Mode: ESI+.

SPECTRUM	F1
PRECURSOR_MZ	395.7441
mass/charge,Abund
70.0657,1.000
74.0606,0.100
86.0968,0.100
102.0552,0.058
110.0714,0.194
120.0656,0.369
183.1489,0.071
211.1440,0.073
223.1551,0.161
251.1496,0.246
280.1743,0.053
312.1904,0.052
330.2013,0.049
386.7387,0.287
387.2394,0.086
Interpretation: Small ions: 120.0656 C4H10NO3+, 110.0714 C5H8N3+, 102.0552 C4H8NO2+, 86.0968 C5H12N+. CE 25.

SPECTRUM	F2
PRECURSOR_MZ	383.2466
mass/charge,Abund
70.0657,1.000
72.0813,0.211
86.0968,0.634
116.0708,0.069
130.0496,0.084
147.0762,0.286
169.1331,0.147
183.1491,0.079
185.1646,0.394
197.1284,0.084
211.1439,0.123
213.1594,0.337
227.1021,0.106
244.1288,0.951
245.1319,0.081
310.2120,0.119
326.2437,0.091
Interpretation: Small ions: 169.1331 C9H17N2O+, 147.0762 C5H11N2O3+, 130.0496 C5H8NO3+, 116.0708 C5H10NO2+, 86.0968 C5H12N+. CE 25.

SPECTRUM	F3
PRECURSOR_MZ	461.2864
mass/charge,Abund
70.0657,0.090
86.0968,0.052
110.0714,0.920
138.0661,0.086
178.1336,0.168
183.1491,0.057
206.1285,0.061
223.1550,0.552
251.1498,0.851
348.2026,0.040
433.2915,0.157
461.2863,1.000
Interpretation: Neutral losses: CO to 433.2915. Small ions: 138.0661 C6H8N3O+, 110.0714 C5H8N3+, 86.0968 C5H12N+. Tentative formulas, best first: C23H37N6O4+ (score 0.18, explains 93%). CE 25.

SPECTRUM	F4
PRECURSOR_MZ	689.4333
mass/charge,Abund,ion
70.0657,0.176,C4H8N+
86.0969,0.020,C5H12N+
110.0714,0.186,C5H8N3+
138.0660,0.030,C6H8N3O+
178.1336,0.044,C10H16N3+
183.1490,0.055,C10H19N2O+
211.1438,0.035,C11H19N2O2+
223.1549,0.195,
229.1543,0.350,C11H21N2O3+
251.1497,0.134,
439.2905,0.124,C22H39N4O5+
461.2857,0.053,C23H37N6O4+
689.4332,1.000,C34H57N8O7+ (precursor)
Interpretation: [M+H]+ of C34H56N8O7; a weak lead is CC(C)CC(NC(=O)C1CCCN1C(=O)C(CC(C)C)NC(=O)C1CCCN1C(=O)C(CC(C)C)NC(=O)C(N)Cc1cnc[nH]1)C(=O)O or something close to it. Confidence 0.51. CE 25.
Structure candidates for C34H56N8O7 [M+H]+, most likely first: 0.31 CC(C)CC(NC(=O)C1CCCN1C(=O)C(CC(C)C)NC(=O)C1CCCN1C(=O)C(CC(C)C)NC(=O)C(N)Cc1cnc[nH]1)C(=O)O; 0.04 CC(C)CC(N)C(=O)NC(Cc1cnc[nH]1)C(=O)NC(CC(C)C)C(=O)N1CCCC1C(=O)NC(CC(C)C)C(=O)N1CCCC1C(=O)O; 0.65 other

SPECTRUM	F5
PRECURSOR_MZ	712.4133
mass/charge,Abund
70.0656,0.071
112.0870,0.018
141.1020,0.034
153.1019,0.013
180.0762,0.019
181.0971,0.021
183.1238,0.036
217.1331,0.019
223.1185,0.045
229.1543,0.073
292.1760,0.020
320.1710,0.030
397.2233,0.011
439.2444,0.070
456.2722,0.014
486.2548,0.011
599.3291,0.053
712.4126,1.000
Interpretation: Small ions: 153.1019 C8H13N2O+, 141.1020 C7H13N2O+, 112.0870 C5H10N3+. CE 25.

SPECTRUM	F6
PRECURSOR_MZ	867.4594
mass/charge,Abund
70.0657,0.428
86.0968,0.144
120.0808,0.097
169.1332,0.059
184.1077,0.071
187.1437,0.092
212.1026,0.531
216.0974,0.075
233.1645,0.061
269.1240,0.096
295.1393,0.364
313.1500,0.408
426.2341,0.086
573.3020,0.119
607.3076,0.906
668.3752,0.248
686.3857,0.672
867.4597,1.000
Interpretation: Small ions: 169.1332 C9H17N2O+, 120.0808 C8H10N+, 86.0968 C5H12N+. CE 25.

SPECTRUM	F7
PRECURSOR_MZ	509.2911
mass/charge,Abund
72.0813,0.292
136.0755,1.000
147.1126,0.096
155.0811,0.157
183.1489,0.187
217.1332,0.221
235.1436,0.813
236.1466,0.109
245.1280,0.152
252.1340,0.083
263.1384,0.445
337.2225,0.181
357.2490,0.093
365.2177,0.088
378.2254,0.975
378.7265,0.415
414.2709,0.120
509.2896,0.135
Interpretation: Small ions: 155.0811 C7H11N2O2+, 147.1126 C6H15N2O2+, 136.0755 C8H10NO+. CE 25.

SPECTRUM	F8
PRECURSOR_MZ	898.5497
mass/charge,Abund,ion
70.0657,0.094,C4H8N+
112.0870,0.045,C5H10N3+
155.0813,0.026,C7H11N2O2+
157.1082,0.021,C6H13N4O+
169.1081,0.072,C7H13N4O+
183.1489,0.058,C10H19N2O+
197.1030,0.077,C8H13N4O2+
211.1437,0.065,C11H19N2O2+
217.1333,0.018,C13H17N2O+
245.1280,0.019,C14H17N2O2+
413.2286,0.061,
430.2556,0.024,
441.2256,0.025,C23H25N10+
623.3647,0.040,
782.4543,0.037,C39H60N9O8+
799.4803,0.047,C39H63N10O8+ (C5H9NO lost)
881.5215,0.037,C44H69N10O9+ (NH3 lost)
898.5491,1.000,C44H72N11O9+ (precursor)
Interpretation: C44H72N11O9+; most likely C44H71N11O9 as [M+H]+. No structure assigned. Class: Polypeptides. Confidence 0.90. CE 25.
Structure candidates for C44H71N11O9 [M+H]+, most likely first: 0.14 CCC(C)C(NC(=O)C1CCCN1C(=O)C(Cc1ccccc1)NC(=O)C1CCCN1C(=O)CNC(=O)C(N)CCCN=C(N)N)C(=O)NC(CC(C)C)C(=O)NC(C(=O)O)C(C)C; 0.04 CCC(C)C(NC(=O)C(NC(=O)C1CCCN1C(=O)C(Cc1ccccc1)NC(=O)C1CCCN1C(=O)CNC(=O)C(N)CCCN=C(N)N)C(C)CC)C(=O)NC(C(=O)O)C(C)C; 0.03 CC(C)CC(NC(=O)C(CC(C)C)NC(=O)C1CCCN1C(=O)C(Cc1ccccc1)NC(=O)C1CCCN1C(=O)CNC(=O)C(N)CCCN=C(N)N)C(=O)NC(C(=O)O)C(C)C (in silico); 0.79 other

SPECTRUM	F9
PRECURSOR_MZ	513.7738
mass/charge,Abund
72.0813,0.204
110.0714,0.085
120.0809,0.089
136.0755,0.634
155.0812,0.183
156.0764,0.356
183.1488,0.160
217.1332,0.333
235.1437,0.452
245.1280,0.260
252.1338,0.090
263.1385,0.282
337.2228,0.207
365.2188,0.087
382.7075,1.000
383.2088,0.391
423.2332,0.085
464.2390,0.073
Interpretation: Small ions: 156.0764 C6H10N3O2+, 155.0812 C7H11N2O2+, 136.0755 C8H10NO+, 120.0809 C8H10N+, 110.0714 C5H8N3+. CE 25.

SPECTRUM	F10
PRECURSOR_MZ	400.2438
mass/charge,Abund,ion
70.0657,1.000,C4H8N+
86.0968,0.247,C5H12N+
132.1018,0.247,C6H14NO2+
142.0973,0.045,C6H12N3O+
278.1550,0.342,
285.1413,0.057,
Interpretation: C19H34N3O6+; most likely C19H33N3O6 as [M+H]+. No structure assigned. Confidence 0.70. CE 25.

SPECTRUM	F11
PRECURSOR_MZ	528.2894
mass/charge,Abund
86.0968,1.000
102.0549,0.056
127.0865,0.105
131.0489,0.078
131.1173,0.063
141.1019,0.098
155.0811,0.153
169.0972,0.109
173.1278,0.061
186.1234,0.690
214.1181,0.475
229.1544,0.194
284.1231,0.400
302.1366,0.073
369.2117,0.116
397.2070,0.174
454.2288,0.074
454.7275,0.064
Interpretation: Small ions: 169.0972 C8H13N2O2+, 155.0811 C7H11N2O2+, 141.1019 C7H13N2O+, 127.0865 C6H11N2O+, 102.0549 C4H8NO2+, 86.0968 C5H12N+. CE 25.

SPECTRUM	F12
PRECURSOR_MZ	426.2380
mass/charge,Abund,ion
86.0968,0.267,C5H12N+
120.0807,1.000,C8H10N+
233.1643,0.187,C14H21N2O+
261.1591,0.226,C15H21N2O2+
267.1485,0.321,C17H19N2O+
279.1697,0.080,C15H23N2O3+
295.1434,0.295,C18H19N2O2+
313.1538,0.060,C18H21N2O3+
426.2390,0.071,C24H32N3O4+ (precursor)
Interpretation: [M+H]+ of C24H31N3O4; a weak lead is Leu-Phe-Phe, CC(C)CC(N)C(=O)NC(Cc1ccccc1)C(=O)NC(Cc1ccccc1)C(=O)O or something close to it. Confidence 0.53. CE 25.
Structure candidates for C24H31N3O4 [M+H]+, most likely first: 0.25 Phe-Leu-Phe, CC(C)CC(NC(=O)C(N)Cc1ccccc1)C(=O)NC(Cc1ccccc1)C(=O)O; 0.14 Leu-Phe-Phe, CC(C)CC(N)C(=O)NC(Cc1ccccc1)C(=O)NC(Cc1ccccc1)C(=O)O; 0.04 Phe-Phe-Leu, CC(C)CC(NC(=O)C(Cc1ccccc1)NC(=O)C(N)Cc1ccccc1)C(=O)O; 0.03 Phe-Ile-Phe, CCC(C)C(NC(=O)C(N)Cc1ccccc1)C(=O)NC(Cc1ccccc1)C(=O)O; 0.54 other

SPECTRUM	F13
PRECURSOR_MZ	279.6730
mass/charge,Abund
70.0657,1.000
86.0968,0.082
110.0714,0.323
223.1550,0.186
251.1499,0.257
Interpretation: No annotation. CE 25.

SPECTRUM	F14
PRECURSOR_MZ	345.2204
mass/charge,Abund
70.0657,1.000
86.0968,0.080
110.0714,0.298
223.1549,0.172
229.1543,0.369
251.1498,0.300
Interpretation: Small ions: 110.0714 C5H8N3+, 86.0968 C5H12N+. CE 25.

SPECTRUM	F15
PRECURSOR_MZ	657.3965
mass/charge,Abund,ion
70.0657,0.291,C4H8N+
72.0813,0.081,C4H10N+
126.0549,0.045,C6H8NO2+
171.1490,0.067,C9H19N2O+
199.1439,0.076,C10H19N2O2+
263.1386,0.412,C14H19N2O3+
360.1910,1.000,C19H26N3O4+
459.2592,0.125,C24H35N4O5+
Interpretation: [M+H]+ of C34H52N6O7; a weak lead is CC(C)C(N)C(=O)NC(C(=O)NC(C(=O)N1CCCC1C(=O)N1CCCC1C(=O)NC(Cc1ccccc1)C(=O)O)C(C)C)C(C)C or something close to it. Class: Polypeptides. Confidence 0.68. CE 25.
Structure candidates for C34H52N6O7 [M+H]+, most likely first: 0.68 CC(C)C(N)C(=O)NC(C(=O)NC(C(=O)N1CCCC1C(=O)N1CCCC1C(=O)NC(Cc1ccccc1)C(=O)O)C(C)C)C(C)C; 0.32 other

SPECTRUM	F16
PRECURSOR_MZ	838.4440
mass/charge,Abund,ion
70.0656,0.223,C4H8N+
120.0808,0.015,C8H10N+
155.0812,0.186,C7H11N2O2+
183.1489,0.205,C10H19N2O+
211.1443,0.015,C11H19N2O2+
213.0866,0.016,C9H13N2O4+
217.1333,0.072,C13H17N2O+
230.1131,0.160,C9H16N3O4+
240.1703,0.052,C12H22N3O2+
245.1280,0.041,C14H17N2O2+
252.1338,0.122,C12H18N3O3+
337.2226,0.255,
365.2179,0.065,C18H29N4O4+
434.2765,0.015,
484.2905,0.019,
594.3237,0.142,C27H44N7O8+
609.3394,0.037,
838.4434,1.000,C41H60N9O10+ (precursor)
Interpretation: [M+H]+ of C41H59N9O10; a weak lead is CCC(C)C(NC(=O)C1CCCN1C(=O)CNC(=O)C1CCCN1C(=O)C(Cc1ccccc1)NC(=O)C1CCCN1)C(=O)N1CCCC1C(=O)NC(CC(N)=O)C(=O)O or something close to it. Class: Peptidomimetics. Confidence 0.51. CE 25.
Structure candidates for C41H59N9O10 [M+H]+, most likely first: 0.42 CCC(C)C(NC(=O)C1CCCN1C(=O)CNC(=O)C1CCCN1C(=O)C(Cc1ccccc1)NC(=O)C1CCCN1)C(=O)N1CCCC1C(=O)NC(CC(N)=O)C(=O)O; 0.03 CC(C)CC(NC(=O)C1CCCN1C(=O)CNC(=O)C1CCCN1C(=O)C(Cc1ccccc1)NC(=O)C1CCCN1)C(=O)N1CCCC1C(=O)NC(CC(N)=O)C(=O)O (in silico); 0.55 other

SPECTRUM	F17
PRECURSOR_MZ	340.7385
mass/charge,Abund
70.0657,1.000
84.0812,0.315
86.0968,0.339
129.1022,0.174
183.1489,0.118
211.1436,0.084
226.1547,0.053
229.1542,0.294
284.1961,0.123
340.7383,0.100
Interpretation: Small ions: 129.1022 C6H13N2O+, 86.0968 C5H12N+, 84.0812 C5H10N+. CE 25.

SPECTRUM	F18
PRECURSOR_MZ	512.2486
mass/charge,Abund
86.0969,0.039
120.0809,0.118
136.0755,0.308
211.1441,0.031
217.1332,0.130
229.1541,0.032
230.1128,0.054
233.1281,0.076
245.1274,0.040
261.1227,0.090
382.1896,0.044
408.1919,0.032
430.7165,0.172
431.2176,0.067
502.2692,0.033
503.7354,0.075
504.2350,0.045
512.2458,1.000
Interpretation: Small ions: 136.0755 C8H10NO+, 120.0809 C8H10N+, 86.0969 C5H12N+. CE 25.

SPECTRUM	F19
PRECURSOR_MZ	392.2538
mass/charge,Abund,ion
70.0656,0.046,C4H8N+
86.0968,1.000,C5H12N+
120.0807,0.639,C8H10N+
166.0860,0.044,C9H12NO2+
199.1801,0.280,C11H23N2O+
227.1749,0.353,C12H23N2O2+
233.1643,0.542,C14H21N2O+
245.1851,0.041,C12H25N2O3+
261.1591,0.529,C15H21N2O2+
279.1696,0.112,C15H23N2O3+
392.2518,0.079,C21H34N3O4+ (precursor)
Interpretation: [M+H]+ of C21H33N3O4; a weak lead is Leu-Ile-Phe, CCC(C)C(NC(=O)C(N)CC(C)C)C(=O)NC(Cc1ccccc1)C(=O)O or something close to it. Class: Polypeptides. Confidence 0.52. CE 25.
Structure candidates for C21H33N3O4 [M+H]+, most likely first: 0.14 Leu-Leu-Phe, CC(C)CC(N)C(=O)NC(CC(C)C)C(=O)NC(Cc1ccccc1)C(=O)O; 0.05 Ile-Leu-Phe, CCC(C)C(N)C(=O)NC(CC(C)C)C(=O)NC(Cc1ccccc1)C(=O)O; 0.04 Ile-Ile-Phe, CCC(C)C(N)C(=O)NC(C(=O)NC(Cc1ccccc1)C(=O)O)C(C)CC; 0.03 Leu-Ile-Phe, CCC(C)C(NC(=O)C(N)CC(C)C)C(=O)NC(Cc1ccccc1)C(=O)O; 0.74 other

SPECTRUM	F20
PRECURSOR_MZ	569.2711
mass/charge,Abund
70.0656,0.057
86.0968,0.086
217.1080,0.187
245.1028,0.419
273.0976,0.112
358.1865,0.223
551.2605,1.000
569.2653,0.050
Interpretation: Neutral losses: H2O to 551.2605. Small ions: 86.0968 C5H12N+. CE 25.

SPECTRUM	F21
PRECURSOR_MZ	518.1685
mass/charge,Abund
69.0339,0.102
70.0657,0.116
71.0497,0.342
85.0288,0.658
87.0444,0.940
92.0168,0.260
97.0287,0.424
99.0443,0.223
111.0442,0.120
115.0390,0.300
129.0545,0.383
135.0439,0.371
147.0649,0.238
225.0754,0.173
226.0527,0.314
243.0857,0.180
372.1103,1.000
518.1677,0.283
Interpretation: Neutral losses: C6H10O4 to 372.1103. Tentative formulas, best first: C22H32NO11S+ (score 0.80, explains 91%). If C22H32NO11S+: fragments: 372.1103 C16H22NO7S+, 243.0857 C11H15O6+, 226.0527 C10H12NO3S+, 225.0754 C11H13O5+, 147.0649 C6H11O4+, 135.0439 C8H7O2+, 129.0545 C6H9O3+, 115.0390 C5H7O3+, 111.0442 C6H7O2+, 99.0443 C5H7O2+, 97.0287 C5H5O2+, 87.0444 C4H7O2+, 85.0288 C4H5O2+, 71.0497 C4H7O+, 69.0339 C4H5O+. CE 25.

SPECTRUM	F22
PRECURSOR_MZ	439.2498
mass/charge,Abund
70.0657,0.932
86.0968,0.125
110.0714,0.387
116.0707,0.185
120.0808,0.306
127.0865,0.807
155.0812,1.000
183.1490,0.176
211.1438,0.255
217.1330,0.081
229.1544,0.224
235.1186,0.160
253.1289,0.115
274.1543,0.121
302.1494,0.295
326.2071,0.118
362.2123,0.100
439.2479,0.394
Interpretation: Small ions: 155.0812 C7H11N2O2+, 127.0865 C6H11N2O+, 120.0808 C8H10N+, 116.0707 C5H10NO2+, 110.0714 C5H8N3+, 86.0968 C5H12N+. CE 25.

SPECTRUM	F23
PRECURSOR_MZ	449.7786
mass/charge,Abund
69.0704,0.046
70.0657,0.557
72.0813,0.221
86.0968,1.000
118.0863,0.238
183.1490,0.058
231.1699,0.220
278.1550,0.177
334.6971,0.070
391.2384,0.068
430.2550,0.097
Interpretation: Small ions: 118.0863 C5H12NO2+, 86.0968 C5H12N+. CE 25.

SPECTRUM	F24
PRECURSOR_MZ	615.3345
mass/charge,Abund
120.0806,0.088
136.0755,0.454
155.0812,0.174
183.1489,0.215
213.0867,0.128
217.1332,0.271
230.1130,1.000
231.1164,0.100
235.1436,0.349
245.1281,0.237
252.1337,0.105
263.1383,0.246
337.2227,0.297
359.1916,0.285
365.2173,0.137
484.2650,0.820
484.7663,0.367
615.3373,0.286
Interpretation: Small ions: 155.0812 C7H11N2O2+, 136.0755 C8H10NO+, 120.0806 C8H10N+. CE 25.

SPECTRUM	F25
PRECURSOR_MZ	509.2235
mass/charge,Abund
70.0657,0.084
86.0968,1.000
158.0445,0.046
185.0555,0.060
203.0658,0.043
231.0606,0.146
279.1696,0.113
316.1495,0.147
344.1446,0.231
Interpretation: Small ions: 86.0968 C5H12N+. Tentative formulas, best first: C23H33N4O9+ (score 0.16, explains 86%). CE 25.
